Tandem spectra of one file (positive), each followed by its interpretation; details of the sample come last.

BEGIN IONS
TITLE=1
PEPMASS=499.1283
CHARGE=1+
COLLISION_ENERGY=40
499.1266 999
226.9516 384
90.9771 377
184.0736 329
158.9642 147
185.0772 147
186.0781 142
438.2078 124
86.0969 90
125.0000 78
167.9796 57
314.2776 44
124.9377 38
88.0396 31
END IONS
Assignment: Low-mass fragments fit 88.0396 C3H6NO2+, 86.0969 C5H12N+. Eluted at 9.4 min.

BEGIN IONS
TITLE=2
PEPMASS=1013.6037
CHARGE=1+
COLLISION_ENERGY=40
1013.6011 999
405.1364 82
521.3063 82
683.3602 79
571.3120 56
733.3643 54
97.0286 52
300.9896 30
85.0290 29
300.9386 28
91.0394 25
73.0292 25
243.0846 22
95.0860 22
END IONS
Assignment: Low-mass fragments fit 97.0286 C5H5O2+, 95.0860 C7H11+, 91.0394 C3H7O3+, 85.0290 C4H5O2+, 73.0292 C3H5O2+. Eluted at 9.4 min.

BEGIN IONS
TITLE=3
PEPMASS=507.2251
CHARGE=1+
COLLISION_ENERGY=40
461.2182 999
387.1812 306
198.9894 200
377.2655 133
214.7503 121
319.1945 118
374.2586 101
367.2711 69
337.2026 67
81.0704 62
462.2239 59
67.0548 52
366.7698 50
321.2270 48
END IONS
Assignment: Low-mass fragments fit 81.0704 C6H9+, 67.0548 C5H7+. Eluted at 9.5 min.

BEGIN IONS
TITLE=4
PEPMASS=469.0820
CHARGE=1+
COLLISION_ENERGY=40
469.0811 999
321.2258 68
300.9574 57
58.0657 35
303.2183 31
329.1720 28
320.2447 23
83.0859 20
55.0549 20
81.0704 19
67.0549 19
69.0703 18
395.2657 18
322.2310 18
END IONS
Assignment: Low-mass fragments fit 83.0859 C6H11+, 81.0704 C6H9+, 69.0703 C5H9+, 67.0549 C5H7+, 58.0657 C3H8N+, 55.0549 C4H7+. Eluted at 9.5 min.

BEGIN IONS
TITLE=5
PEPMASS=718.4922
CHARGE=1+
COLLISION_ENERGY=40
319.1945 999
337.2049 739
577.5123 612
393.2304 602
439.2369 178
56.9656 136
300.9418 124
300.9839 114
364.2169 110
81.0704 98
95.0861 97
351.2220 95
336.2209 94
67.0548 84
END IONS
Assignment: Low-mass fragments fit 95.0861 C7H11+, 81.0704 C6H9+, 67.0548 C5H7+. Tentative formulas, best first: C38H74NO7P2+ (score 0.33, explains 78%). Eluted at 9.5 min.

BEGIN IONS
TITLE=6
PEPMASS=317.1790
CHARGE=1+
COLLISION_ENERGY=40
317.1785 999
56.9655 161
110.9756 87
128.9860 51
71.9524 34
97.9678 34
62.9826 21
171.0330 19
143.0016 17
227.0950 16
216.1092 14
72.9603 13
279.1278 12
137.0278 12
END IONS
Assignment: Likely calcium adduct ion: CaC18H29O2+. (p = 0.93). Eluted at 9.5 min.

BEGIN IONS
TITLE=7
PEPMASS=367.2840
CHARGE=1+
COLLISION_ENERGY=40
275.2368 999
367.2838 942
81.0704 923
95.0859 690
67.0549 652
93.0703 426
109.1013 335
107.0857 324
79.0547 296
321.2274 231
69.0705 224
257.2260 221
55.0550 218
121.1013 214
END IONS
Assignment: Tentatively the lipid MG 19:3 (C22H38O4, [M+H]+). (p = 0.52). Eluted at 9.5 min.
Peak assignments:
55.0550: C4H7+
67.0549: C5H7+
69.0705: C5H9+
79.0547: C6H7+
81.0704: C6H9+
93.0703: C7H9+
95.0859: C7H11+
107.0857: C8H11+
109.1013: C8H13+
121.1013: C9H13+
257.2260: C19H29+
275.2368: C19H31O+
367.2838: C22H39O4+ (precursor)

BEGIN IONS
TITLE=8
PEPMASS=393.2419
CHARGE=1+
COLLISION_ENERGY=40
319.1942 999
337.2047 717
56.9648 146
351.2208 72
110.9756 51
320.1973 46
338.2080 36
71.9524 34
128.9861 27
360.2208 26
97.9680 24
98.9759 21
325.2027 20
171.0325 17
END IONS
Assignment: Tentative formulas, best first: C18H37N2O5S+ (score 0.10, explains 64%). Eluted at 9.5 min.

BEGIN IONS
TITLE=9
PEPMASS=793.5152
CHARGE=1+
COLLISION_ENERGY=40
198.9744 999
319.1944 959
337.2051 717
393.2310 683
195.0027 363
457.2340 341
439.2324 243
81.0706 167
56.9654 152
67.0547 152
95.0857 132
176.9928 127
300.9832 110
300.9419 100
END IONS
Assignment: Low-mass fragments fit 95.0857 C7H11+, 81.0706 C6H9+, 67.0547 C5H7+. Eluted at 9.5 min.

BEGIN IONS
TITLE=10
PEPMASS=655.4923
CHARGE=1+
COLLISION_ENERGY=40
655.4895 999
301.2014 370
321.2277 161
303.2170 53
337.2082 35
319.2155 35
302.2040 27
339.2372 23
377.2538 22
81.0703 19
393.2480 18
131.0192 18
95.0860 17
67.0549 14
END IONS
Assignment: Best ion formula, uncertain: C39H68NaO6+. Eluted at 9.5 min.
Peak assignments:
81.0703: C6H9+
95.0860: C7H11+
301.2014: C16H29O5+
303.2170: C16H31O5+
321.2277: C16H33O6+
655.4895: C39H68NaO6+ (precursor)

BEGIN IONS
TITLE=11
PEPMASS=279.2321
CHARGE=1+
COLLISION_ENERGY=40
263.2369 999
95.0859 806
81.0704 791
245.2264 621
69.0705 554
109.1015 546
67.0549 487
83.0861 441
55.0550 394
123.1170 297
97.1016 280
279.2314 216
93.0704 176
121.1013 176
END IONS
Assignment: Composition C18H31O2+; not identified further. (p = 1.00). Eluted at 9.5 min.
Peak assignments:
55.0550: C4H7+
67.0549: C5H7+
69.0705: C5H9+
81.0704: C6H9+
83.0861: C6H11+
93.0704: C7H9+
95.0859: C7H11+
97.1016: C7H13+
109.1015: C8H13+
121.1013: C9H13+
123.1170: C9H15+
279.2314: C18H31O2+ (precursor)

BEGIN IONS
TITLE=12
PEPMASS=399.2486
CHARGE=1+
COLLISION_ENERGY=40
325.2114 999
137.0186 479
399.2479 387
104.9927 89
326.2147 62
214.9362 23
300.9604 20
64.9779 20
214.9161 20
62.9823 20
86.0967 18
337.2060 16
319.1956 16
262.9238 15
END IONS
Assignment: No annotation. Eluted at 9.5 min.

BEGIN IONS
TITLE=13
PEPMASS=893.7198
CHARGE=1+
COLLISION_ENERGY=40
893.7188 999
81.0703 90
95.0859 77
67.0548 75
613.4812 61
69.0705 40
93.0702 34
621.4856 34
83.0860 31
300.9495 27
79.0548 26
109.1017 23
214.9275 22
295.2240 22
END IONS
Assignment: Best ion formula, uncertain: C55H98NaO7+. Eluted at 9.5 min.
Peak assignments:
67.0548: C5H7+
69.0705: C5H9+
79.0548: C6H7+
81.0703: C6H9+
83.0860: C6H11+
93.0702: C7H9+
95.0859: C7H11+
109.1017: C8H13+
295.2240: C16H32NaO3+
613.4812: C37H66NaO5+
621.4856: C39H66NaO4+
893.7188: C55H98NaO7+ (precursor)

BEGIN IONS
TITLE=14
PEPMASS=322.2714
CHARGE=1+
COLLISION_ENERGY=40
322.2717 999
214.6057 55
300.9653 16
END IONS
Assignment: Composition C18H37NNaO2+; not identified further. Another ion of the same compound would help confirm this. Eluted at 9.5 min.

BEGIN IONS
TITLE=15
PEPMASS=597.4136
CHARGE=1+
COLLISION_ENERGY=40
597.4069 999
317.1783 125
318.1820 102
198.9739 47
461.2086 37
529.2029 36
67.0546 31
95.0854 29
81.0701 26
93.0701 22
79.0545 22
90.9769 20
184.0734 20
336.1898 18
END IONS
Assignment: Low-mass fragments fit 95.0854 C7H11+, 93.0701 C7H9+, 81.0701 C6H9+, 79.0545 C6H7+, 67.0546 C5H7+. Eluted at 9.5 min.

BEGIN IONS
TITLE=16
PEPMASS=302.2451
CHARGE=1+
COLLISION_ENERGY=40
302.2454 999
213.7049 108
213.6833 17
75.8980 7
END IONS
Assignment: Composition C18H33NNaO+; not identified further. Another ion of the same compound would help confirm this. Eluted at 9.5 min.

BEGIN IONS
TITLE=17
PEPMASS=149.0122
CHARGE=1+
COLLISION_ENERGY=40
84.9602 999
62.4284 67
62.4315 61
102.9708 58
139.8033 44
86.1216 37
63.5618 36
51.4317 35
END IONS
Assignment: Likely calcium adduct ion: CaC3H9O4+. A better scan would help confirm this. (p = 0.94). Eluted at 9.5 min.

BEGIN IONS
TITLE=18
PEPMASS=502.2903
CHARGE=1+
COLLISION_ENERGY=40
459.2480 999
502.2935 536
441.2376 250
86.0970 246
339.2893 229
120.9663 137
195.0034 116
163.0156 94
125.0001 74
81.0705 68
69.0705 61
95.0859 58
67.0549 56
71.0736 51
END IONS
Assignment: Ion C23H46NNaO7P+, likely [M+Na]+ of C23H46NO7P; structure open. Likely class: Glycerophospholipids. A better scan would help confirm this. (p = 0.92). Eluted at 9.5 min.
Peak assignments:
67.0549: C5H7+
69.0705: C5H9+
81.0705: C6H9+
86.0970: C5H12N+
95.0859: C7H11+
195.0034: C3H9NaO6P+
339.2893: C21H39O3+
441.2376: C21H39NaO6P+
459.2480: C21H41NaO7P+
502.2935: C23H46NNaO7P+ (precursor)

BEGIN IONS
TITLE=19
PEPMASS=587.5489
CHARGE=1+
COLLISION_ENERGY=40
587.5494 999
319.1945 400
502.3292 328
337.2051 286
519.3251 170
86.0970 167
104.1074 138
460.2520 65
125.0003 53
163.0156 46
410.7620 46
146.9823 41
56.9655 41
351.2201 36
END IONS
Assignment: Low-mass fragments fit 104.1074 C5H14NO+, 86.0970 C5H12N+. The spectrum may be mixed. Eluted at 9.6 min.

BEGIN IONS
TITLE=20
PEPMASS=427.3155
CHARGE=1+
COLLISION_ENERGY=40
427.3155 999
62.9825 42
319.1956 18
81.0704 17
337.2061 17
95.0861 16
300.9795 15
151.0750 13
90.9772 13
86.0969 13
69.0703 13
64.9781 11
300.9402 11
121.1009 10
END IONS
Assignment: Low-mass fragments fit 121.1009 C9H13+, 95.0861 C7H11+, 86.0969 C5H12N+, 81.0704 C6H9+, 69.0703 C5H9+. Eluted at 9.6 min.

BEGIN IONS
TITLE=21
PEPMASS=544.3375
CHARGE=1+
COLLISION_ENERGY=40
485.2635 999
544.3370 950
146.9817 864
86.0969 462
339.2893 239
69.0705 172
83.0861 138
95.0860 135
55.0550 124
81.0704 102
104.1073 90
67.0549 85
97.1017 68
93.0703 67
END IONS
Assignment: Likely the lipid LPC 18:1 (C26H52NO7P, [M+Na]+). (p = 0.89). Eluted at 9.6 min.
Peak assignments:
55.0550: C4H7+
67.0549: C5H7+
69.0705: C5H9+
81.0704: C6H9+
83.0861: C6H11+
86.0969: C5H12N+
93.0703: C7H9+
95.0860: C7H11+
97.1017: C7H13+
104.1073: C5H14NO+
146.9817: C2H5NaO4P+
485.2635: C23H43NaO7P+
544.3370: C26H52NNaO7P+ (precursor)

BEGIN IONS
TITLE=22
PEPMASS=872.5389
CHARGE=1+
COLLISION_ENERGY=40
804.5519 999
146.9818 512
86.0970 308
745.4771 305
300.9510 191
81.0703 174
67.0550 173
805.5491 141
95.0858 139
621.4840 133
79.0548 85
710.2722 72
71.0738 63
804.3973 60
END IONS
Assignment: Low-mass fragments fit 95.0858 C7H11+, 86.0970 C5H12N+, 81.0703 C6H9+, 79.0548 C6H7+, 67.0550 C5H7+. Eluted at 9.6 min.

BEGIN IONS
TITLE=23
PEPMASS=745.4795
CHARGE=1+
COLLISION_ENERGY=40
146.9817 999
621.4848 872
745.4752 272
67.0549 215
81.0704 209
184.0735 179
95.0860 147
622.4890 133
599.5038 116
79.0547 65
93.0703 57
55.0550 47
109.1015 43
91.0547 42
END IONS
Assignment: Low-mass fragments fit 95.0860 C7H11+, 93.0703 C7H9+, 81.0704 C6H9+, 79.0547 C6H7+, 67.0549 C5H7+. Eluted at 9.6 min.

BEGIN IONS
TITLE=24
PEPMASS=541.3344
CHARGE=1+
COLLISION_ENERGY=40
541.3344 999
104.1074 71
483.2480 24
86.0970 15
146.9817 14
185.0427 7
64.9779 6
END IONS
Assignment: Low-mass fragments fit 104.1074 C5H14NO+, 86.0970 C5H12N+. Eluted at 9.6 min.

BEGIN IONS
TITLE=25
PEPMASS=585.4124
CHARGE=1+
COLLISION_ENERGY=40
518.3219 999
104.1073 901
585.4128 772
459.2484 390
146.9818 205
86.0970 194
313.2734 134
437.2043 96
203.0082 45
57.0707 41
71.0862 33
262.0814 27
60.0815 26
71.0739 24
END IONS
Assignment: Low-mass fragments fit 104.1073 C5H14NO+, 86.0970 C5H12N+. Eluted at 9.6 min.

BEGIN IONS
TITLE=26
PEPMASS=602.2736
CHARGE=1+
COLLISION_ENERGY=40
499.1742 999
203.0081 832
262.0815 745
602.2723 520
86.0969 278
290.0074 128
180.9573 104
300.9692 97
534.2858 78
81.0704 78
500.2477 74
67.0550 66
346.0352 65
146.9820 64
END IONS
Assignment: Low-mass fragments fit 86.0969 C5H12N+, 81.0704 C6H9+, 67.0550 C5H7+. Eluted at 9.6 min.

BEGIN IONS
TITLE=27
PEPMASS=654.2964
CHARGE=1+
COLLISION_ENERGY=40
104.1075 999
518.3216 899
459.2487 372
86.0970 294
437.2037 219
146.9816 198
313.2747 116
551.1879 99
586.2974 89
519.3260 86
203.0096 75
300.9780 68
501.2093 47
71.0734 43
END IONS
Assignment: Low-mass fragments fit 104.1075 C5H14NO+, 86.0970 C5H12N+. Eluted at 9.6 min.

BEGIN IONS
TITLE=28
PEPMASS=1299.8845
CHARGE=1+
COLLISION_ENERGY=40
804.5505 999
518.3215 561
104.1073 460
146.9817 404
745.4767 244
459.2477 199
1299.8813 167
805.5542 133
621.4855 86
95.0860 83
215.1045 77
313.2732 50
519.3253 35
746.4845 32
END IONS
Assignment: Low-mass fragments fit 104.1073 C5H14NO+, 95.0860 C7H11+. Eluted at 9.6 min.

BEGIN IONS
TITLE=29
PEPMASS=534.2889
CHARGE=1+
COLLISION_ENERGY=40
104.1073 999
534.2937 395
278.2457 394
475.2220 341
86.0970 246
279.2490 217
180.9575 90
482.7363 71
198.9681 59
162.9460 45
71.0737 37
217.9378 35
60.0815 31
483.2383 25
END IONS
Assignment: Low-mass fragments fit 104.1073 C5H14NO+, 86.0970 C5H12N+. Eluted at 9.6 min.

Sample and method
Source: Triticum aestivum
Instrument: Thermo Q Exactive HF-X Orbitrap
Method: positive polarity, C18
Strain: Zhoumai 22
Material: grain
Extract: 80% methanol
This injection: cultivar: ZM22; sample source: wheat grains
Project: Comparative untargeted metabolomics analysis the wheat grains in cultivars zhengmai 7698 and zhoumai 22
